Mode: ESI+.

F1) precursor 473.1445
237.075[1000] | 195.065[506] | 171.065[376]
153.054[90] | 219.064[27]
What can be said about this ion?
Possibly a dimer of the ion at 237.075. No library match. Tentative formulas, best first: C24H25O10+ (100% of fragment height). Assuming C24H25O10+: peaks explained: 237.075 C12H13O5+, 195.065 C10H11O4+, 171.065 C8H11O4+, 153.054 C8H9O3+. Retention time: 488 s.

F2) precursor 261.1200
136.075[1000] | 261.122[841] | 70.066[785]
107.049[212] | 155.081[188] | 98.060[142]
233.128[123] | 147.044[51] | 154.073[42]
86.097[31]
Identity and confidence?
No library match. Tentative formulas, best first: C9H17N4O5+ (82% of fragment height). Small ions: 107.049 C7H7O+, 98.060 C5H8NO+, 70.066 C4H8N+. Commonly read as 70.066 (proline immonium), though other structures fit. Retention time: 488 s.

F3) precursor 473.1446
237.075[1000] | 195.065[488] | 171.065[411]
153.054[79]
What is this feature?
Possibly a dimer of the ion at 237.075. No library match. Tentative formulas, best first: C24H25O10+ (96% of fragment height). The first would be C24H24O10 as [M+H]+. Assuming C24H25O10+: fragment formulas: 237.075 C12H13O5+, 195.065 C10H11O4+, 171.065 C8H11O4+, 153.054 C8H9O3+. Retention time: 490 s.

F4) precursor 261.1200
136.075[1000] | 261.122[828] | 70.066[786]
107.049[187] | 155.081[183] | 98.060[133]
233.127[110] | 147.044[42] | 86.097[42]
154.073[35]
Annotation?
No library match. Tentative formulas, best first: C9H17N4O5+ (86% of fragment height). Small ions: 107.049 C7H7O+, 98.060 C5H8NO+, 70.066 C4H8N+. Commonly read as 70.066 (proline immonium), though other structures fit. Retention time: 490 s.

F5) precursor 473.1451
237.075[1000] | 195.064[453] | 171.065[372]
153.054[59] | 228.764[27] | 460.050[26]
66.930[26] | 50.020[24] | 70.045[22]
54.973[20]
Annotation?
Possibly a dimer of the ion at 237.075. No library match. Tentative formulas, best first: C24H25O10+ (73% of fragment height). The first would be C24H24O10 as [M+H]+. Assuming C24H25O10+: fragments: 237.075 C12H13O5+, 195.064 C10H11O4+, 171.065 C8H11O4+, 153.054 C8H9O3+. Retention time: 491 s.

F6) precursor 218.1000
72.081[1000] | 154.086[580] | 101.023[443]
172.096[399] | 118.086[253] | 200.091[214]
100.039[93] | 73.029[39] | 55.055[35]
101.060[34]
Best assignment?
Tentatively 2-(3-carboxypropanoylamino)-3-methylbutanoic acid, CC(C)C(NC(=O)CCC(=O)O)C(=O)O or a related isomer (C9H15NO5, [M+H]+). Retention time: 493 s.
Peak formulas, by exact mass: 200.091 C9H14NO4+ (H2O lost) | 172.096 C8H14NO3+ (CH2O2 lost) | 154.086 C8H12NO2+ (CH2O2 + H2O lost) | 118.086 C5H12NO2+ (C4H4O3 lost) | 101.023 C4H5O3+ (C5H11NO2 lost) | 100.039 C4H6NO2+ (C5H10O3 lost) | 72.081 C4H10N+ (C5H6O5 lost)
Structure candidates for C9H15NO5 [M+H]+, most likely first: 2-(3-carboxypropanoylamino)-3-methylbutanoic acid, CC(C)C(NC(=O)CCC(=O)O)C(=O)O (0.21) | something else (0.79)

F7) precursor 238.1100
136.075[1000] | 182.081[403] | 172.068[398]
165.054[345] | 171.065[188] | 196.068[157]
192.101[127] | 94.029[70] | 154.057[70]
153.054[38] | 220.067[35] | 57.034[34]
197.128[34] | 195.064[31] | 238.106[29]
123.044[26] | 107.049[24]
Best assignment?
Ion C12H16NO4+, likely [M+H]+ of C12H15NO4; structure open. Class: Carboxylic acids and derivatives. Retention time: 493 s.
Peak formulas, by exact mass: 238.106 C12H16NO4+ (precursor) | 192.101 C11H14NO2+ (CH2O2 lost) | 182.081 C9H12NO3+ (C3H4O lost) | 171.065 C8H11O4+ (C4H5N lost) | 165.054 C9H9O3+ (C3H7NO lost) | 136.075 C8H10NO+ (C4H6O3 lost) | 94.029 C5H4NO+ (C7H12O3 lost)

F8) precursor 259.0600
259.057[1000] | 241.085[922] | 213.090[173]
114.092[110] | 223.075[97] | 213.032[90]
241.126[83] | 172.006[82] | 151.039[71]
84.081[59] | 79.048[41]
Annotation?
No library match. No confident formula. Small ions: 114.092 C6H12NO+, 84.081 C5H10N+. Retention time: 494 s.

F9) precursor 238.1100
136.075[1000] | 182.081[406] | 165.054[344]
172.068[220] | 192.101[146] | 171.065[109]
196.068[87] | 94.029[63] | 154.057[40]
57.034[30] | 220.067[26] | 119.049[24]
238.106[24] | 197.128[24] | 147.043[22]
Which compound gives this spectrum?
Ion C12H16NO4+, likely [M+H]+ of C12H15NO4; structure open. Class: Carboxylic acids and derivatives. Retention time: 494 s.
Peak formulas, by exact mass: 238.106 C12H16NO4+ (precursor) | 192.101 C11H14NO2+ (CH2O2 lost) | 182.081 C9H12NO3+ (C3H4O lost) | 171.065 C8H11O4+ (C4H5N lost) | 165.054 C9H9O3+ (C3H7NO lost) | 136.075 C8H10NO+ (C4H6O3 lost) | 94.029 C5H4NO+ (C7H12O3 lost)

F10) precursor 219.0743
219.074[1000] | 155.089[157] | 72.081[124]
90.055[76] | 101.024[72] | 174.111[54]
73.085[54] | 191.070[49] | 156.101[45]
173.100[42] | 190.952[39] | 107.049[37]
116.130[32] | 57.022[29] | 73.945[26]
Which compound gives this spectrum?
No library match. No confident formula. Neutral losses: C6H10O5 to 57.022. Small ions: 107.049 C7H7O+, 101.024 C4H5O3+, 90.055 C3H8NO2+, 72.081 C4H10N+. Retention time: 496 s.

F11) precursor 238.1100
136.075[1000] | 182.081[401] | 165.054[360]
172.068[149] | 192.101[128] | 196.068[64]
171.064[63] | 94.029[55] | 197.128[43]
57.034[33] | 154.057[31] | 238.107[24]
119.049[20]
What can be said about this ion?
Ion C12H16NO4+, likely [M+H]+ of C12H15NO4; structure open. Class: Carboxylic acids and derivatives. Retention time: 496 s.
Peak formulas, by exact mass: 238.107 C12H16NO4+ (precursor) | 192.101 C11H14NO2+ (CH2O2 lost) | 182.081 C9H12NO3+ (C3H4O lost) | 171.064 C8H11O4+ (C4H5N lost) | 165.054 C9H9O3+ (C3H7NO lost) | 136.075 C8H10NO+ (C4H6O3 lost) | 94.029 C5H4NO+ (C7H12O3 lost)

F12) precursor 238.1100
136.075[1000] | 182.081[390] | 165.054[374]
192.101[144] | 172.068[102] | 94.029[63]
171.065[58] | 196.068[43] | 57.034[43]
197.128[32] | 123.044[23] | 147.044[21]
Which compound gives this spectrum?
Ion C12H16NO4+, likely [M+H]+ of C12H15NO4; structure open. Class: Carboxylic acids and derivatives. Retention time: 497 s.
Peak formulas, by exact mass: 192.101 C11H14NO2+ (CH2O2 lost) | 182.081 C9H12NO3+ (C3H4O lost) | 171.065 C8H11O4+ (C4H5N lost) | 165.054 C9H9O3+ (C3H7NO lost) | 136.075 C8H10NO+ (C4H6O3 lost) | 94.029 C5H4NO+ (C7H12O3 lost) | 57.034 C3H5O+ (C9H11NO3 lost)

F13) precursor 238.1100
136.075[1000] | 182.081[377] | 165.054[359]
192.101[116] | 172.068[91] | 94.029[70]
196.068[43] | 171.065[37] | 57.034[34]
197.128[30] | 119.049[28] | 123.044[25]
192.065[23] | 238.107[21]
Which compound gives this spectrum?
Ion C12H16NO4+, likely [M+H]+ of C12H15NO4; structure open. Class: Carboxylic acids and derivatives. Retention time: 499 s.
Peak formulas, by exact mass: 238.107 C12H16NO4+ (precursor) | 192.101 C11H14NO2+ (CH2O2 lost) | 182.081 C9H12NO3+ (C3H4O lost) | 165.054 C9H9O3+ (C3H7NO lost) | 136.075 C8H10NO+ (C4H6O3 lost) | 94.029 C5H4NO+ (C7H12O3 lost)

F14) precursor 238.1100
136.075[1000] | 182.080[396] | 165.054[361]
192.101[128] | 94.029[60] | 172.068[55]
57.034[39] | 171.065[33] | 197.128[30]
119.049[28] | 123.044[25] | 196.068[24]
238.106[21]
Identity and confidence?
Ion C12H16NO4+, likely [M+H]+ of C12H15NO4; structure open. Class: Carboxylic acids and derivatives. Retention time: 500 s.
Peak formulas, by exact mass: 238.106 C12H16NO4+ (precursor) | 192.101 C11H14NO2+ (CH2O2 lost) | 182.080 C9H12NO3+ (C3H4O lost) | 165.054 C9H9O3+ (C3H7NO lost) | 136.075 C8H10NO+ (C4H6O3 lost) | 94.029 C5H4NO+ (C7H12O3 lost)

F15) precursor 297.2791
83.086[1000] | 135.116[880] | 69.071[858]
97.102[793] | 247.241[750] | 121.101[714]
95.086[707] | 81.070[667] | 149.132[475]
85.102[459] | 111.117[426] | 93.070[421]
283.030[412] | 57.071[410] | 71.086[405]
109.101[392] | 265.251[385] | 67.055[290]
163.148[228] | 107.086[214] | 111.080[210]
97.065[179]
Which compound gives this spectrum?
A weak lead: FA 18:1 methyl ester, C19H36O2, [M+H]+. Retention time: 502 s.
Peak formulas, by exact mass: 265.251 C18H33O+ (CH4O lost) | 247.241 C18H31+ (CH6O2 lost) | 163.148 C12H19+ (C7H18O2 lost) | 149.132 C11H17+ (C8H20O2 lost) | 135.116 C10H15+ (C9H22O2 lost) | 121.101 C9H13+ (C10H24O2 lost) | 111.117 C8H15+ (C11H22O2 lost) | 111.080 C7H11O+ (C12H26O lost) | 109.101 C8H13+ (C11H24O2 lost) | 107.086 C8H11+ (C11H26O2 lost) | 97.102 C7H13+ | 97.065 C6H9O+ | 95.086 C7H11+ | 93.070 C7H9+ | 85.102 C6H13+ | 83.086 C6H11+ | 81.070 C6H9+ | 71.086 C5H11+ | 69.071 C5H9+ | 67.055 C5H7+ | 57.071 C4H9+

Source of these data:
Source: Streptomyces coelicolor
Acquired on: Diones UltiMate 3000
Preparation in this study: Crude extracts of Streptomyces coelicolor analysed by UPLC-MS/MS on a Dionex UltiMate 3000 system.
Study: Streptomyces data August 2019
Keywords: Streptomyces
Repository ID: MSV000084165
